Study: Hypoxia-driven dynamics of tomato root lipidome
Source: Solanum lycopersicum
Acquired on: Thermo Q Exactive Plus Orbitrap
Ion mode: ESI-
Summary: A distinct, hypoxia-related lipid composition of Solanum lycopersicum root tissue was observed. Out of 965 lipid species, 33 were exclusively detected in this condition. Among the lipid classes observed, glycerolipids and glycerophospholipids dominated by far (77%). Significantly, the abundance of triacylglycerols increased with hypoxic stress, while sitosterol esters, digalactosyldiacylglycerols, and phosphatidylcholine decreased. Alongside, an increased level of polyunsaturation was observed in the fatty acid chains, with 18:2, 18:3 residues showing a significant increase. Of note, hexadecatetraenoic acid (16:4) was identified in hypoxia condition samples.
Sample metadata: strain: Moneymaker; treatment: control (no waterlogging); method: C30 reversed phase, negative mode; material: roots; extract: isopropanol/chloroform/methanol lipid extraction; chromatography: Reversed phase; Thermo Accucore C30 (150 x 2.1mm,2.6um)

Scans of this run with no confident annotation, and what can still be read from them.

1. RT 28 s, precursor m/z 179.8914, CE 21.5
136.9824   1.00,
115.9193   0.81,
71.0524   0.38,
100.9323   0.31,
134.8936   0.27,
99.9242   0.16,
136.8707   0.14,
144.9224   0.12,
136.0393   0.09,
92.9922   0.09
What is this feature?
Reads as inorganic or metal-containing ion. Confidence 0.80.

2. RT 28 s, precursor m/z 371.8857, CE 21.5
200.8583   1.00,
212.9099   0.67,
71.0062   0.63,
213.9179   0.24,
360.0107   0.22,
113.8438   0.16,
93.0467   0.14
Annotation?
Reads as inorganic or metal-containing ion. Confidence 0.80.

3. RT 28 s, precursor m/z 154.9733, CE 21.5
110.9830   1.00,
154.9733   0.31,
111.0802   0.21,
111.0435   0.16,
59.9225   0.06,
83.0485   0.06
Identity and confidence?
Reads as inorganic or metal-containing ion. Confidence 0.80. The spectrum may be mixed.
